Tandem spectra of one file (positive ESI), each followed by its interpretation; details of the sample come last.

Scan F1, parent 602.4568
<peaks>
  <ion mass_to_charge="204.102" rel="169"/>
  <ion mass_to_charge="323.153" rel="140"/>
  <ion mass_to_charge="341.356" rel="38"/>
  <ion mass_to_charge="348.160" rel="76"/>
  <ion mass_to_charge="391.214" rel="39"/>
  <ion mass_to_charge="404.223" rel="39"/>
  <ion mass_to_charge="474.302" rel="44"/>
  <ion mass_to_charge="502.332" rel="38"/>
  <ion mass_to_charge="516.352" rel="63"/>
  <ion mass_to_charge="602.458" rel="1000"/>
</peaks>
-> Tentative formulas, best first: C40H60NO3+ 0.51. Under C40H60NO3+: main product ions: 502.332 C33H44NO3+, 474.302 C31H40NO3+, 404.223 C26H30NO3+, 348.160 C22H22NO3+, 204.102 C12H14NO2+. tR 728 s.

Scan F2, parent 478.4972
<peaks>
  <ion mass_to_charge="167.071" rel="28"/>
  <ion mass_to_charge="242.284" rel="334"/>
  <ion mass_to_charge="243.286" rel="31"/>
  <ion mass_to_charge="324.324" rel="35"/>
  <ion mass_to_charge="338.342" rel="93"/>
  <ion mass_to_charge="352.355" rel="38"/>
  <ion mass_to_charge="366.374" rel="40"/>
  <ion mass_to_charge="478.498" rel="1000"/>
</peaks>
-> Tentatively N-tetradecyloctadec-9-enamide, CCCCCCCCC=CCCCCCCCC(=O)NCCCCCCCCCCCCCC or a related isomer (C32H63NO, [M+H]+). Confidence 0.51. tR 730 s.
Peak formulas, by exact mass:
m/z 242.284 C16H36N+
m/z 338.342 C22H44NO+
m/z 366.374 C24H48NO+
m/z 478.498 C32H64NO+ (precursor)
Chance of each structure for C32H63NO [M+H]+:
N-tetradecyloctadec-9-enamide, CCCCCCCCC=CCCCCCCCC(=O)NCCCCCCCCCCCCCC 0.22
N-[(Z)-hexadec-9-enyl]hexadecanamide, CCCCCCC=CCCCCCCCCNC(=O)CCCCCCCCCCCCCCC 0.08
N-[(Z)-octadec-9-enyl]tetradecanamide, CCCCCCCCC=CCCCCCCCCNC(=O)CCCCCCCCCCCCC 0.07
N-octadec-14-enyltetradecanamide, CCCC=CCCCCCCCCCCCCCNC(=O)CCCCCCCCCCCCC 0.06
N-octadec-4-enyltetradecanamide, CCCCCCCCCCCCCC=CCCCNC(=O)CCCCCCCCCCCCC 0.05
other 0.52

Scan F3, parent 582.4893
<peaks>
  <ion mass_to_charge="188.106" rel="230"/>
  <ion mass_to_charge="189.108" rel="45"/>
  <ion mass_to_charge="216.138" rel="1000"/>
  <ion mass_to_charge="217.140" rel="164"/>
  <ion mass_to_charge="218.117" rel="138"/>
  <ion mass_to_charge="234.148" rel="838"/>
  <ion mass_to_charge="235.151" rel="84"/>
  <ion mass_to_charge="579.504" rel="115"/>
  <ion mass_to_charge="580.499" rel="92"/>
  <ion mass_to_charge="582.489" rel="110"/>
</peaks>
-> Tentative formulas, best first: C38H64NO3+ 0.70. Under C38H64NO3+: fragments: 234.148 C14H20NO2+, 218.117 C13H16NO2+, 216.138 C14H18NO+, 188.106 C12H14NO+. tR 733 s.

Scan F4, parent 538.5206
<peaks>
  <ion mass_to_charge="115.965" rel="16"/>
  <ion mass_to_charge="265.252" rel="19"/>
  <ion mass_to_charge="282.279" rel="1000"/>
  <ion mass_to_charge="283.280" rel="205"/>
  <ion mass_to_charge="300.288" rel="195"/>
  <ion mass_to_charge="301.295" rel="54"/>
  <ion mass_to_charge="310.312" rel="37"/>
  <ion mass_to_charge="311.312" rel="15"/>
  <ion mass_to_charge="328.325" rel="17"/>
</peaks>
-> Tentative formulas, best first: C34H68NO3+ 0.64. Top candidate: [M+H]+ of C34H67NO3. tR 745 s.

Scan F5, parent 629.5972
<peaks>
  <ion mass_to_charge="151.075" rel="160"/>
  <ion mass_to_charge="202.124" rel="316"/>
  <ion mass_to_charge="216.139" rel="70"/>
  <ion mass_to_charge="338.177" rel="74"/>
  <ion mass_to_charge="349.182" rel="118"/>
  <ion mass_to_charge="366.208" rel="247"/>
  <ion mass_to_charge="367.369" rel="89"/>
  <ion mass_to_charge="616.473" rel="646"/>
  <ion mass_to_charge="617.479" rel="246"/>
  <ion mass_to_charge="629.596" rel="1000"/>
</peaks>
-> Composition C39H78N2NaO2+; not identified further. Another ion of the same compound would help confirm this. tR 774 s.

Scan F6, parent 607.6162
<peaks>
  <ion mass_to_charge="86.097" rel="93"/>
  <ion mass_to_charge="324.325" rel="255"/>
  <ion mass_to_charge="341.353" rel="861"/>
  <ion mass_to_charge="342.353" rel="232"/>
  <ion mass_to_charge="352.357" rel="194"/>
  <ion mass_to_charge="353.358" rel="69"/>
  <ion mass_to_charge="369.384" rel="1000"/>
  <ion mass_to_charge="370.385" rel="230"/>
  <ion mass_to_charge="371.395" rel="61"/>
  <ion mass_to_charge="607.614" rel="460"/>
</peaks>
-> C39H79N2O2+; most likely C39H78N2O2 as [M+H]+. No structure assigned. Likely class: Fatty Acyls. Confidence 0.89. tR 776 s.
Peak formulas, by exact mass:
m/z 86.097 C5H12N+
m/z 324.325 C21H42NO+
m/z 341.353 C21H45N2O+
m/z 352.357 C23H46NO+
m/z 369.384 C23H49N2O+
m/z 607.614 C39H79N2O2+ (precursor)
Chance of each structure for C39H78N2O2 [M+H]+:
CCCCCCCCCCCCCCCCCC(=O)NCCCCCNC(=O)CCCCCCCCCCCCCCC (in silico) 0.19
other 0.81

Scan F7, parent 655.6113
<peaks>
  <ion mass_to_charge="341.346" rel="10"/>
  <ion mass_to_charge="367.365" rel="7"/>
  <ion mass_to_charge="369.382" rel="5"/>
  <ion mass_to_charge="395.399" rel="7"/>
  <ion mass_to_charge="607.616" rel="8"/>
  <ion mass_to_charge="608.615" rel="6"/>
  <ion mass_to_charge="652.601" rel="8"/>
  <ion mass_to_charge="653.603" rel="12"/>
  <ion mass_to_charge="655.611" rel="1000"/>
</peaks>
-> Tentative composition C41H80N2NaO2+. Another ion of the same compound would help confirm this. tR 777 s.

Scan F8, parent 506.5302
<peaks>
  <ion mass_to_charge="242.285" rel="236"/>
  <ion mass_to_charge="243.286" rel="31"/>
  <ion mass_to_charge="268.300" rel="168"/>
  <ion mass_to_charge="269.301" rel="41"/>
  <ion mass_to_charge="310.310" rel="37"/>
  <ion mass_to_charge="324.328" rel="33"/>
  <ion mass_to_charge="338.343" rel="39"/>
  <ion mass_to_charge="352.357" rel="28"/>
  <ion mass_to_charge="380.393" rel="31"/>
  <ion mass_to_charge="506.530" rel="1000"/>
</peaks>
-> C34H68NO+; most likely C34H67NO as [M+H]+. No structure assigned. Confidence 0.87. tR 785 s.
Peak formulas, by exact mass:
m/z 242.285 C16H36N+
m/z 268.300 C18H38N+
m/z 310.310 C20H40NO+
m/z 352.357 C23H46NO+
m/z 506.530 C34H68NO+ (precursor)
Chance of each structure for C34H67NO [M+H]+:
N-hexadecyloctadec-9-enamide, CCCCCCCCC=CCCCCCCCC(=O)NCCCCCCCCCCCCCCCC 0.19
CCCCCCC=CCCCCCCCC(=O)NCCCCCCCCCCCCCCCCCC (in silico) 0.11
other 0.70

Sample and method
Source given for the study: food metagenome
Mass spectrometer: maXis
Study design: A broad survey of food and beverage samples (plant, animal, fungal, complex foods and drinks) profiled by untargeted LC-MS/MS after a standard ethanol extraction. The design is a reference catalogue of many food types rather than a controlled intervention.
Material: Fish_based_zoo
Setting: solid material, frozen
Food category: food_source_complex
Method: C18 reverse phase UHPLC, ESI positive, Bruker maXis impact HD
Extract: ethanol-water (19:1)
Data set: GFOP - Food - Beverage - Data set 1
MassIVE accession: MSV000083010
